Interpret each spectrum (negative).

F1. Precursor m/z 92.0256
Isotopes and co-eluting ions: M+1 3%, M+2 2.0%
abundant [over 30%]: 65.0145 [C3HN2- (loss of HCN)] | less abundant [10 to 30%]: 71.2479,92.0257 [precursor] | low abundance [up to 10%]: 50.6871,52.0521,55.4773,79.3278,88.1310
ID: C4H2N3-; most likely C4H3N3 as [M-H]-. No structure assigned. Class: Organonitrogen compounds. This scan alone may not settle the call. Eluted at 237 s. Collision energy 37.
Ranked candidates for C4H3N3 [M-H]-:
0.43 2-(aminomethylidene)propanedinitrile, N#CC(C#N)=CN
0.04 2-aminobut-2-enedinitrile, N#CC=C(N)C#N
0.03 1H-pyrazole-4-carbonitrile, N#Cc1cn[nH]c1
0.50 not listed

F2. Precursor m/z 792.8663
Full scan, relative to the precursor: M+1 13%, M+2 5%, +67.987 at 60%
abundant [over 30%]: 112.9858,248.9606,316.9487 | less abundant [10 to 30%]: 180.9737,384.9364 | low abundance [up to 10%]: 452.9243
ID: Reads as salt cluster ion (C12H8O20F6Na9-). Eluted at 211 s. Collision energy 37.

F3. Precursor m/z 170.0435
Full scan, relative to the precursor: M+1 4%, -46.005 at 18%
abundant [over 30%]: 102.0561 [C4H8NO2- (loss of CHNaO2)] | low abundance [up to 10%]: 65.9161,69.0793,85.0733
ID: Best ion formula, uncertain: C5H9NNaO4-. Another ion of the same compound would help confirm this. Eluted at 242 s. Collision energy 37.

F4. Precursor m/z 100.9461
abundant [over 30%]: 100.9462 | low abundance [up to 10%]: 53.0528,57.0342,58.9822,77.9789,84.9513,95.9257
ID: Reads as inorganic or metal-containing ion. Eluted at 240 s. Collision energy 37.

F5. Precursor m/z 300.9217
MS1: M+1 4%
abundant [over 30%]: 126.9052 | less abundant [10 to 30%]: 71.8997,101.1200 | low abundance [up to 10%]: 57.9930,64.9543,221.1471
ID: Reads as inorganic or metal-containing ion. Eluted at 277 s. Collision energy 37.

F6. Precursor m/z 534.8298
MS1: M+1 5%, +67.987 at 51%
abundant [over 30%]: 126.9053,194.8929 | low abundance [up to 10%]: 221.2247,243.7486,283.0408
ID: Reads as inorganic or metal-containing ion. Eluted at 223 s. Collision energy 37.

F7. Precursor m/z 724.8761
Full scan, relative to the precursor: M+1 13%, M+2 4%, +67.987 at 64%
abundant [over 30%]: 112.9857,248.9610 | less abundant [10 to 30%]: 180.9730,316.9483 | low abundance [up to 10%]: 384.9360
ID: Reads as salt cluster ion (C11H7O18F6Na8-). Eluted at 201 s. Collision energy 37.

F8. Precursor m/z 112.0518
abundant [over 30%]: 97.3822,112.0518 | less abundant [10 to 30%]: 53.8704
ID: Ion formula C4H6N3O-; adduct and structure open. This scan alone may not settle the call. Eluted at 238 s. Collision energy 37.

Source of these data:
Source: Mus musculus
Acquired on: Thermo Q Exactive Plus Orbitrap
Treatment: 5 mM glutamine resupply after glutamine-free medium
Material: primary hepatocytes
Genotype: wild type
Time: 60 min after glutamine
Sample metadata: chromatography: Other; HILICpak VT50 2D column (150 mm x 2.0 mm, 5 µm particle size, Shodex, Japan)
Study: GLS2KO vs WT mouse hepatocytes
